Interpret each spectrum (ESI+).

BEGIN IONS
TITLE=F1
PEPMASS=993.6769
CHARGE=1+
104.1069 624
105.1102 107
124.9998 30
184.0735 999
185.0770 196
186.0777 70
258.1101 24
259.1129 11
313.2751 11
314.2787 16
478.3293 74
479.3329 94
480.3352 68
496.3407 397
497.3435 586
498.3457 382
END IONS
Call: Ion formula probably C48H101N2O14P2+. The selected precursor is its M+2 isotope peak. Elutes at 7.7 min.

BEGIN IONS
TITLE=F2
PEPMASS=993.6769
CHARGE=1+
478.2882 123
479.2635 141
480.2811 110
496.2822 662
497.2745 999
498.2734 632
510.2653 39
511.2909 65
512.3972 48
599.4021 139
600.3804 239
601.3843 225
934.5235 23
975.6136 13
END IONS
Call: Ion formula probably C48H101N2O14P2+. The selected precursor is its M+2 isotope peak. Elutes at 7.7 min.

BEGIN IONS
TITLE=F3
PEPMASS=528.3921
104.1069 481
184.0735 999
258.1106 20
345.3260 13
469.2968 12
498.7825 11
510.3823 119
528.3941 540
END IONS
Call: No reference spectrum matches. Ranked ion formulas (unconfirmed): C28H55N3O4P+ (score 0.15, explains 86%). Neutral losses: H2O to 510.3823. By mass alone: 104.1069 C5H14NO+. Elutes at 7.7 min.

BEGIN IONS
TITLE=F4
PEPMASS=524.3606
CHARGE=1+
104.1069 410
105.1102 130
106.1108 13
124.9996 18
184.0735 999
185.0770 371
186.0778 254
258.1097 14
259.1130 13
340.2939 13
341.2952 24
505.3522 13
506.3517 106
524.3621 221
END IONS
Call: Ion formula C26H53NO7P+; adduct and structure open. Likely class: Glycerophospholipids. The selected precursor is its M+2 isotope peak. Elutes at 7.8 min.

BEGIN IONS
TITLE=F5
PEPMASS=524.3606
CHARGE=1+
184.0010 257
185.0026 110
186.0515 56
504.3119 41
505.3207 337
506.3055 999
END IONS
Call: Ion formula probably C26H53NO7P+. The selected precursor is its M+2 isotope peak. Elutes at 7.8 min.

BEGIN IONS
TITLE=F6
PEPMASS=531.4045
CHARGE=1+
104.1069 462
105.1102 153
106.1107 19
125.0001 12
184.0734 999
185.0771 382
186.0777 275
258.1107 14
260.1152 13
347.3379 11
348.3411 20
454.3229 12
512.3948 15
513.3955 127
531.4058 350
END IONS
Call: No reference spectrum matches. Formula: undetermined. Neutral losses: H2O to 513.3955. By mass alone: 104.1069 C5H14NO+. Elutes at 7.8 min.

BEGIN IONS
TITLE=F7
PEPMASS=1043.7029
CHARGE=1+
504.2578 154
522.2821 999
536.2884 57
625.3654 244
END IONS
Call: Ion formula C52H105N2O14P2+; adduct and structure open. This scan alone may not settle the call. Much of the strong signal is not assigned to this ion. Elutes at 7.8 min.

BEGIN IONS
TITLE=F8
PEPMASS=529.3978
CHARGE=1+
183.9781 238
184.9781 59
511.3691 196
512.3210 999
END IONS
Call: Ion formula probably C32H53N2O4+. This scan alone may not settle the call. Much of the strong signal is not assigned to this ion. Elutes at 7.8 min.

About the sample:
Instrument: LTQ Velos ETD
Study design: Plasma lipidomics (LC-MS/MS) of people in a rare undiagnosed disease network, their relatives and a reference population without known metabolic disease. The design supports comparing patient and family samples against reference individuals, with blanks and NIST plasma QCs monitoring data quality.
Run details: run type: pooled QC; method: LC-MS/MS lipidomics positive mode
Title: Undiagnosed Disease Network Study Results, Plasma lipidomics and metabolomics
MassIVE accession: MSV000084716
